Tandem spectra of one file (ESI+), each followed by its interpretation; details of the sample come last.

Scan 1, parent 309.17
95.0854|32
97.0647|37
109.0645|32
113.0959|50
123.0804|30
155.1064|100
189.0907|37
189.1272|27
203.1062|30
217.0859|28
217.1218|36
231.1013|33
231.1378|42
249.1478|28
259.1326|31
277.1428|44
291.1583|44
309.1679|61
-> By mass alone: 155.1064 C9H15O2+, 123.0804 C8H11O+, 113.0959 C7H13O+, 109.0645 C7H9O+, 97.0647 C6H9O+, 95.0854 C7H11+. No formula scored well. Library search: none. Retention 7.4 min.

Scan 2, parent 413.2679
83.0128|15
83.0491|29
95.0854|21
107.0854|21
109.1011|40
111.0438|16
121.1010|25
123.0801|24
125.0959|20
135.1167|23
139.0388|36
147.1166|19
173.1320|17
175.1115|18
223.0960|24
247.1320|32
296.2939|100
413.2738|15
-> By mass alone: 173.1320 C13H17+, 147.1166 C11H15+, 139.0388 C7H7O3+, 135.1167 C10H15+, 125.0959 C8H13O+, 123.0801 C8H11O+, 121.1010 C9H13+, 111.0438 C6H7O2+, 109.1011 C8H13+, 107.0854 C8H11+, 95.0854 C7H11+, 83.0491 C5H7O+, 83.0128 C4H3O2+. No formula scored well. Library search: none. Retention 10.7 min.

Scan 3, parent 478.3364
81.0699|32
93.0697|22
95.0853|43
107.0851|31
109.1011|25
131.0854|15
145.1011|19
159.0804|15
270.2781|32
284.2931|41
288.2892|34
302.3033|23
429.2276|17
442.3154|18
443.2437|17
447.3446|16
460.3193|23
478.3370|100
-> By mass alone: 131.0854 C10H11+, 109.1011 C8H13+, 107.0851 C8H11+, 95.0853 C7H11+, 93.0697 C7H9+, 81.0699 C6H9+. No formula scored well. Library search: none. Retention 9.6 min.

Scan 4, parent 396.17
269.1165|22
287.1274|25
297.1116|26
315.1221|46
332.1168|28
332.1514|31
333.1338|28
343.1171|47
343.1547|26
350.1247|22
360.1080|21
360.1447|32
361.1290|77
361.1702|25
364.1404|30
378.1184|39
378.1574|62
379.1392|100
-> Likely metal adduct ion. Retention 4.0 min.

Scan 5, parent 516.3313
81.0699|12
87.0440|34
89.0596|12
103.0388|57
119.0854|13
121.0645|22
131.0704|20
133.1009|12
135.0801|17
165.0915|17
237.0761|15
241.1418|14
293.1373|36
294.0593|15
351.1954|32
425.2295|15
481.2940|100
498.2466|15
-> By mass alone: 165.0915 C10H13O2+, 135.0801 C9H11O+, 131.0704 C6H11O3+, 121.0645 C8H9O+, 119.0854 C9H11+, 103.0388 C4H7O3+, 89.0596 C4H9O2+, 87.0440 C4H7O2+, 81.0699 C6H9+. No formula scored well. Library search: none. Retention 10.6 min.

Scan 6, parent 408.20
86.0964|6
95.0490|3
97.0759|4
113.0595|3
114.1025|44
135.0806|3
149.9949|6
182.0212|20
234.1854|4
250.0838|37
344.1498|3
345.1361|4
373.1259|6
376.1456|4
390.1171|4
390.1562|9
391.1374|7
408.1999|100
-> By mass alone: 135.0806 C9H11O+, 114.1025 C5H12N3+, 113.0595 C6H9O2+, 97.0759 C5H9N2+, 95.0490 C6H7O+, 86.0964 C5H12N+. No formula scored well. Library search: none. Retention 4.2 min.

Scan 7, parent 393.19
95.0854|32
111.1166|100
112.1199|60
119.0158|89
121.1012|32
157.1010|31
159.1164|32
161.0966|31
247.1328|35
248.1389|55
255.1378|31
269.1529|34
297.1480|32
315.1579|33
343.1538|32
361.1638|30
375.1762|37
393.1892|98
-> By mass alone: 159.1164 C12H15+, 157.1010 C12H13+, 121.1012 C9H13+, 111.1166 C8H15+, 95.0854 C7H11+. No formula scored well. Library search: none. Retention 8.1 min.

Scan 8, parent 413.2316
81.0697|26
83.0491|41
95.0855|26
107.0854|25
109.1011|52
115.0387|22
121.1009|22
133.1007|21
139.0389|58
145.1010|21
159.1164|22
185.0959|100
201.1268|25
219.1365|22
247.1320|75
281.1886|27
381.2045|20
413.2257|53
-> By mass alone: 159.1164 C12H15+, 139.0389 C7H7O3+, 121.1009 C9H13+, 115.0387 C5H7O3+, 109.1011 C8H13+, 107.0854 C8H11+, 95.0855 C7H11+, 83.0491 C5H7O+, 81.0697 C6H9+. No formula scored well. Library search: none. Retention 10.3 min.

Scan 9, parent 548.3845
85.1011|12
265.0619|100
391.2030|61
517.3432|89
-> By mass alone: 85.1011 C6H13+. No formula scored well. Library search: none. Retention 12.9 min.

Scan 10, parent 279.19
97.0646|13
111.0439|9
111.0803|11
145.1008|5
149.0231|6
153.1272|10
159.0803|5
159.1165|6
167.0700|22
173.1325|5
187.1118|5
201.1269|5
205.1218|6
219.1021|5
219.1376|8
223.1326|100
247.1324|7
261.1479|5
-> By mass alone: 159.1165 C12H15+. No formula scored well. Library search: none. Retention 9.0 min.

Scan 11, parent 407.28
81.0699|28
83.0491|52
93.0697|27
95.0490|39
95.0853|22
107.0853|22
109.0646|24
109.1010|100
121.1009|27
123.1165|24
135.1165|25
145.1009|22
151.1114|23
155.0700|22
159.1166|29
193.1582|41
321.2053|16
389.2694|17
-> By mass alone: 159.1166 C12H15+, 155.0700 C8H11O3+, 151.1114 C10H15O+, 135.1165 C10H15+, 123.1165 C9H15+, 121.1009 C9H13+, 109.1010 C8H13+, 109.0646 C7H9O+, 107.0853 C8H11+, 95.0853 C7H11+, 95.0490 C6H7O+, 93.0697 C7H9+, 83.0491 C5H7O+, 81.0699 C6H9+. No formula scored well. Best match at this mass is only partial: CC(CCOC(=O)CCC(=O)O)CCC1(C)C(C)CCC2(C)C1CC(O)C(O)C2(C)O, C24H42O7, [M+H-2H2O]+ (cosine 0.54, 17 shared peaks). Retention 10.2 min.

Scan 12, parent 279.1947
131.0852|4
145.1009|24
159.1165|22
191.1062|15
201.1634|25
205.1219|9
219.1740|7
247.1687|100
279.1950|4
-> By mass alone: 159.1165 C12H15+. No formula scored well. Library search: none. Retention 10.3 min.

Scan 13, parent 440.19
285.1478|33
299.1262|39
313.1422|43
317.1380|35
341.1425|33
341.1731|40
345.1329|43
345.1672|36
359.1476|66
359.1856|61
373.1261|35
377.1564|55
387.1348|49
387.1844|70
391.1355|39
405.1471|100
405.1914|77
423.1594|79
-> No formula scored well. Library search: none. Retention 6.1 min.
